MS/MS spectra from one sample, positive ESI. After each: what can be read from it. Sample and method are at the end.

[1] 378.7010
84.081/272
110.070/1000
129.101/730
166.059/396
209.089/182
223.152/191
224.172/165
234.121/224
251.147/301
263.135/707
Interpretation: Small ions: 84.081 C5H10N+. Elutes at 191 s.

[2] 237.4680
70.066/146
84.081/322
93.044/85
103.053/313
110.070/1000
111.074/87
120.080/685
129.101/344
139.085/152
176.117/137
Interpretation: No confident match or formula. Elutes at 192 s.

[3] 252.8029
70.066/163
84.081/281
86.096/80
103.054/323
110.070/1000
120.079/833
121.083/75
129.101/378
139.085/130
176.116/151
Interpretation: Unknown. Elutes at 194 s.

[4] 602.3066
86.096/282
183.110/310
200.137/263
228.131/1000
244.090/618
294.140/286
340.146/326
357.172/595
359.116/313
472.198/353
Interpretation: Small ions: 86.096 C5H12N+. Elutes at 196 s.

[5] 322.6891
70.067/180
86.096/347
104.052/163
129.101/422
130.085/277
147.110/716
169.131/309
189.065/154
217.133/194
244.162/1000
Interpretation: Small ions: 86.096 C5H12N+. Elutes at 197 s.

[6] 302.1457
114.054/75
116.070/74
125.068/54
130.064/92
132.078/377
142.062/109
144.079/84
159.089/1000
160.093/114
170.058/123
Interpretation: Small ions: 116.070 C5H10NO2+. Ranked ion formulas (unconfirmed): C10H24NO9+ (64% of fragment height). Elutes at 199 s.

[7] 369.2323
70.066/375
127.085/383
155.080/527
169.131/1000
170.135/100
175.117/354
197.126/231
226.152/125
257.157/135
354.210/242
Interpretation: Small ions: 70.066 C4H8N+. Elutes at 200 s.

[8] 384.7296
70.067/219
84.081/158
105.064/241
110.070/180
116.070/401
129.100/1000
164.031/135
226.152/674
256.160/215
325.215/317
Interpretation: Small ions: 116.070 C5H10NO2+, 84.081 C5H10N+. Elutes at 201 s.

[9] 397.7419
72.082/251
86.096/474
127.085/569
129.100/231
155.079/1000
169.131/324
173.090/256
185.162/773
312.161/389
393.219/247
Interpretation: Small ions: 86.096 C5H12N+. Elutes at 204 s.

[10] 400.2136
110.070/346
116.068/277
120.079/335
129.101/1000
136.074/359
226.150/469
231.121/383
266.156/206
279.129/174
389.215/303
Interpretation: No confident match or formula. Elutes at 207 s.

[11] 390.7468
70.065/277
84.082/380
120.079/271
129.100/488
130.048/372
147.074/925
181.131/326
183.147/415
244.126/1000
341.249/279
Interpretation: Small ions: 84.082 C5H10N+, 70.065 C4H8N+. Elutes at 207 s.

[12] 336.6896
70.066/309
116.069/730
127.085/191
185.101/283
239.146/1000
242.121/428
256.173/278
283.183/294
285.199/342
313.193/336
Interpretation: Small ions: 70.066 C4H8N+. Elutes at 211 s.

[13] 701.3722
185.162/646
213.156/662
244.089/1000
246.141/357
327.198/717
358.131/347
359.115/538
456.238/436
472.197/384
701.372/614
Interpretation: Not annotated. Elutes at 211 s.

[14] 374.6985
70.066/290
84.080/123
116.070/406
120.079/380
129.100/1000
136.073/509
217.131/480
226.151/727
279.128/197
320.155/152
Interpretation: Small ions: 116.070 C5H10NO2+, 84.080 C5H10N+, 70.066 C4H8N+. Elutes at 213 s.

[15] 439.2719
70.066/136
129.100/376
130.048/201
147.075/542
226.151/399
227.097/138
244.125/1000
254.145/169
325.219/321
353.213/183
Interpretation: Small ions: 70.066 C4H8N+. Elutes at 214 s.

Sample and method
Source given for the study: food metagenome
MS platform: maXis
Study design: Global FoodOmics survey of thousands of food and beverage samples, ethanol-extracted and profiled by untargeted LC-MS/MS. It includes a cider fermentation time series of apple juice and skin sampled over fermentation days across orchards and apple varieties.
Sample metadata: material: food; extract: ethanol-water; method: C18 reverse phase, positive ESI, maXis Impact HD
Study: GFOP - Food - Plate1-26;28
